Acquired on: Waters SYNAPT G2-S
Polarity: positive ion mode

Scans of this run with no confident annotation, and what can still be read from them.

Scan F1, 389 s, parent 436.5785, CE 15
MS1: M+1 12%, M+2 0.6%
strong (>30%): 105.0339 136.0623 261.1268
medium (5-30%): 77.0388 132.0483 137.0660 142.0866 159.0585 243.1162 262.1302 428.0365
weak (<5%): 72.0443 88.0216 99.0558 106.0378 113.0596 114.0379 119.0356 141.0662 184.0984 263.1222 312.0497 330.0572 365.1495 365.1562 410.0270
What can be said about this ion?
Likely multiply charged ion. Another ion of the same compound would help confirm this. Confidence 0.90.

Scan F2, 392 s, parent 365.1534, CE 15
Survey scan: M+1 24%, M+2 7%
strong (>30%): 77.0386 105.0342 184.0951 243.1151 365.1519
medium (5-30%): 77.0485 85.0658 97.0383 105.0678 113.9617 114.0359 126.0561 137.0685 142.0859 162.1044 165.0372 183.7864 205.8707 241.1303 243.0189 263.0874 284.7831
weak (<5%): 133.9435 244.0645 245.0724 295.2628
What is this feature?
Formula candidates: C18H25N2O4S+ 0.11; C14H25N2O9+ 0.11; C12H26N2NaO9+ 0.11. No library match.

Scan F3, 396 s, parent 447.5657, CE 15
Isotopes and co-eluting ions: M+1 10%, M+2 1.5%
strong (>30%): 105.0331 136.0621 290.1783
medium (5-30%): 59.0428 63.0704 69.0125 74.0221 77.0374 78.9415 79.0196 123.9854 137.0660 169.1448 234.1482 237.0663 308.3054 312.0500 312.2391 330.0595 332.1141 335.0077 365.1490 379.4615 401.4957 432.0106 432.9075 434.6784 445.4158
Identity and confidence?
Likely multiply charged ion. Another ion of the same compound would help confirm this. Confidence 0.90.

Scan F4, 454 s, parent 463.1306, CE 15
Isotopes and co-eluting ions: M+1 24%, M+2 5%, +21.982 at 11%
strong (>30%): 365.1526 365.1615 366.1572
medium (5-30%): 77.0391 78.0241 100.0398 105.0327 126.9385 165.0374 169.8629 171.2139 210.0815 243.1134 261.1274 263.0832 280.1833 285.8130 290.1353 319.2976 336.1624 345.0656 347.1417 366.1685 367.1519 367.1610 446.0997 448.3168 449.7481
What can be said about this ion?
Losses from the precursor: NH3 to 446.0997, H3PO4 to 365.1526. Formula: undetermined. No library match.

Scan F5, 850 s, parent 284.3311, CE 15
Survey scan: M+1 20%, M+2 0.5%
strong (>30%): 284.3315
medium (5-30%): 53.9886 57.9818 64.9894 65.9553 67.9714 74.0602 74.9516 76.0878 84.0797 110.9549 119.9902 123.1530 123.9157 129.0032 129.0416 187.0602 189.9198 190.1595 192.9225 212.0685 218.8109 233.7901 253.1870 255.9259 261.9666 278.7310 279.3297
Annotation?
Formula: undetermined. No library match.
